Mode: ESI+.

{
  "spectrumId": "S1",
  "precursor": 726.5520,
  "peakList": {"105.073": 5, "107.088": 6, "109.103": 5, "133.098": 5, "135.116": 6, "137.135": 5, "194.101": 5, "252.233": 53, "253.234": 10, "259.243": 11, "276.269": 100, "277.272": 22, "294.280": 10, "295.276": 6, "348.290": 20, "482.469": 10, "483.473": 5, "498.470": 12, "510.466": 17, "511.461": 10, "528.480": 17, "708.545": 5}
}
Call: Assigned ions: 276.269 C19H34N+, 252.233 C16H30NO+. Probably HexCer 35:3;O3, C41H75NO9, as [M+H]+. (p = 0.86). Eluted at 8.6 min.

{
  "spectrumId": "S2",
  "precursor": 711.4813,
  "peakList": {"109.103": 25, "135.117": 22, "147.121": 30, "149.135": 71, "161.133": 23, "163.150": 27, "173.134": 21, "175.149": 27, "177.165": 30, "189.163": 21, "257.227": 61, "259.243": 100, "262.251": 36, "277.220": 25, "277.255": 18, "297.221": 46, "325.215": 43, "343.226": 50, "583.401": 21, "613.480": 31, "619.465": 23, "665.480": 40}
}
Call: Fragments with one fitting formula: 161.133 C12H17+, 135.117 C10H15+. No formula scored well. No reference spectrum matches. Eluted at 8.6 min.

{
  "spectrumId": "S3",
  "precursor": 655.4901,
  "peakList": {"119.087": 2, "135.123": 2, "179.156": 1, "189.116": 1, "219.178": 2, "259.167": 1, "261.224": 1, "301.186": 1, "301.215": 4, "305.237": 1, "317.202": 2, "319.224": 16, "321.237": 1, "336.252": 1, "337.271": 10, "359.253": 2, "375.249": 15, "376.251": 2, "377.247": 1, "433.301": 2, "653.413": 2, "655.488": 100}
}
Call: Tentative composition C39H68NaO6+. Eluted at 9.0 min.

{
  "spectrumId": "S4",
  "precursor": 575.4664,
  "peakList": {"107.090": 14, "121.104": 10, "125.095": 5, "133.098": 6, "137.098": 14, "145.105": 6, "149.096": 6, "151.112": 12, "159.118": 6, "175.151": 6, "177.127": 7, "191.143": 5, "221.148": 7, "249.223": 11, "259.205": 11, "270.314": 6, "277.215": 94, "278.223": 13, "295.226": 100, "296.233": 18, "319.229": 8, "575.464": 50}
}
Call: Tentative composition C36H63O5+. This scan alone may not settle the call. (p = 0.82). Eluted at 9.1 min.

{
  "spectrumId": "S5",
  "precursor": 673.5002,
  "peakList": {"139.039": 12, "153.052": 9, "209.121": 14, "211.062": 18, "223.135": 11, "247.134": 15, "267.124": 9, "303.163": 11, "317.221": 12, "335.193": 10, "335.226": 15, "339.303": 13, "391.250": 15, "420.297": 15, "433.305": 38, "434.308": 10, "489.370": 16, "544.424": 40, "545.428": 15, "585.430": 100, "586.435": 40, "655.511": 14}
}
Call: Tentative composition C39H70NaO7+. This ion alone may not settle the call. (p = 0.53). Eluted at 9.2 min.

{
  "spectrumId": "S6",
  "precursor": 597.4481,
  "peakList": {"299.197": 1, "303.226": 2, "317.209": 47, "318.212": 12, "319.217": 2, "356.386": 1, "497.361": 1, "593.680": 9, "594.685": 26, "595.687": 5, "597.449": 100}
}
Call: Tentative composition C36H62NaO5+. (p = 0.61). Eluted at 9.1 min.

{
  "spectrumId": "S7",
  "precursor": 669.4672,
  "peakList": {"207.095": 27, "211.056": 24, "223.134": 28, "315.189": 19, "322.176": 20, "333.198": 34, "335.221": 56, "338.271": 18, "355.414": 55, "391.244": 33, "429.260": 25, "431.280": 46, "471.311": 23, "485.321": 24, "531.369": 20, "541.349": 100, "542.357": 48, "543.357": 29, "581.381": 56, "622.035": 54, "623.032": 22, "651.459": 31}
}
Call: Losses from the precursor: H2O to 651.459. No formula scored well. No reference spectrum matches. Eluted at 8.7 min.

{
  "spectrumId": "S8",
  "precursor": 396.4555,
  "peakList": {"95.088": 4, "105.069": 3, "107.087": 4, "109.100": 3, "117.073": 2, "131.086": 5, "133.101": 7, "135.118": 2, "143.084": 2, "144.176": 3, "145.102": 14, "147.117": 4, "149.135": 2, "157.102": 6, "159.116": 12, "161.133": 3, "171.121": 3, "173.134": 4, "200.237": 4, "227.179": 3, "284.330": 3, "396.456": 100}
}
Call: Fragments with one fitting formula: 161.133 C12H17+, 157.102 C12H13+, 147.117 C11H15+, 144.176 C9H22N+, 133.101 C10H13+, 131.086 C10H11+, 105.069 C8H9+. No formula scored well. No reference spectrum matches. Eluted at 8.6 min.

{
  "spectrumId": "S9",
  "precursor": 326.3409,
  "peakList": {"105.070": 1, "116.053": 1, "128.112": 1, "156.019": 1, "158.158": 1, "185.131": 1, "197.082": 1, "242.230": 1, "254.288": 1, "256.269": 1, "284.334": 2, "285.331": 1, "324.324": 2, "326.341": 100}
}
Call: Tentative composition C21H44NO+. This scan alone may not settle the call. Eluted at 8.8 min.

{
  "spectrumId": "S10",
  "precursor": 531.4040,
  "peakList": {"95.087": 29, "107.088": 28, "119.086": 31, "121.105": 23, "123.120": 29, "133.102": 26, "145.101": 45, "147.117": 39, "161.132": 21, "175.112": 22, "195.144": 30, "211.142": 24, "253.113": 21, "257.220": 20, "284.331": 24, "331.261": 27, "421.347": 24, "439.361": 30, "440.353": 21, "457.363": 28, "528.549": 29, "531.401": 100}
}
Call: The ion is C33H55O5+. Eluted at 8.9 min.

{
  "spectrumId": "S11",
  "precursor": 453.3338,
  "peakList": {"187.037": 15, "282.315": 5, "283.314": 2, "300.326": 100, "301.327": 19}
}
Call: Tentative composition C28H46NaO3+. This ion alone may not settle the call. Much of the strong signal is not assigned to this ion. Eluted at 9.2 min.

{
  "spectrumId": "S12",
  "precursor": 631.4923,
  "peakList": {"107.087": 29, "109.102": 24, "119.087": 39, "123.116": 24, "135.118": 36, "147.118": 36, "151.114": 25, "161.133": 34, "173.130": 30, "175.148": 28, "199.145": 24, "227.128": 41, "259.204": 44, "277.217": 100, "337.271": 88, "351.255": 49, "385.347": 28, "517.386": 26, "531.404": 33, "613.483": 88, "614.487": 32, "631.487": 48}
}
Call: Losses from the precursor: H2O to 613.483. Fragments: 613.483 C39H65O5+, 531.404 C33H55O5+, 277.217 C18H29O2+, 259.204 C18H27O+, 227.128 C12H19O4+, 135.118 C10H15+. Tentative composition C39H67O6+. Eluted at 8.9 min.

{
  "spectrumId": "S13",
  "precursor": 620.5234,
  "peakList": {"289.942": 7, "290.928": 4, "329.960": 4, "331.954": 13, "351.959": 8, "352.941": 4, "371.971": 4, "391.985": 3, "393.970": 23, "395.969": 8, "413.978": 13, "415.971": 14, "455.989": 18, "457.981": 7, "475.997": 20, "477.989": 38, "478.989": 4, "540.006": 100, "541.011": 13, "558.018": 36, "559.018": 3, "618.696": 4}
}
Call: Tentative composition C38H70NO5+. Much of the strong signal is not assigned to this ion. Eluted at 9.1 min.

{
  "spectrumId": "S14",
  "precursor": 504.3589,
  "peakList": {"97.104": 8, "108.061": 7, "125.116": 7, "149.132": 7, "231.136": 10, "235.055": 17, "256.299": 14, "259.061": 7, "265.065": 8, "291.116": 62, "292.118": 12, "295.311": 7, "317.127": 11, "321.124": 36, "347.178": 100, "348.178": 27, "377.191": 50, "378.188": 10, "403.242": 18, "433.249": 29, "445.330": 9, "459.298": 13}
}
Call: Fragment formulas: 347.178 C20H28O3P+, 291.116 C16H20O3P+, 256.299 C17H38N+, 149.132 C11H17+. [M+NH4]+ of C30H47O3P; best candidate, uncertain: bis(2,4-ditert-butylphenyl) ethyl phosphite, CCOP(Oc1ccc(C(C)(C)C)cc1C(C)(C)C)Oc1ccc(C(C)(C)C)cc1C(C)(C)C. Eluted at 8.5 min.

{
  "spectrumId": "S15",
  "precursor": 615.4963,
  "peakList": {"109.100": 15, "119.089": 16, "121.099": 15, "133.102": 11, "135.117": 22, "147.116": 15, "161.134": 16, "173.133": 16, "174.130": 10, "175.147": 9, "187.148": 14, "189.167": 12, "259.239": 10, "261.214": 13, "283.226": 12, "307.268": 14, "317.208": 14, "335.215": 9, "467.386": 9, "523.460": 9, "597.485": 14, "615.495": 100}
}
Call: Losses from the precursor: H2O to 597.485. The ion is C39H67O5+. Eluted at 9.0 min.

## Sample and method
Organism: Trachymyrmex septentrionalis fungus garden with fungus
Acquired on: maXis
Run details: material: fungus garden; method: C18 reverse phase, ESI positive, maXis Q-TOF; extract: dichloromethane-methanol 2:1; strain: JKS1884
Study: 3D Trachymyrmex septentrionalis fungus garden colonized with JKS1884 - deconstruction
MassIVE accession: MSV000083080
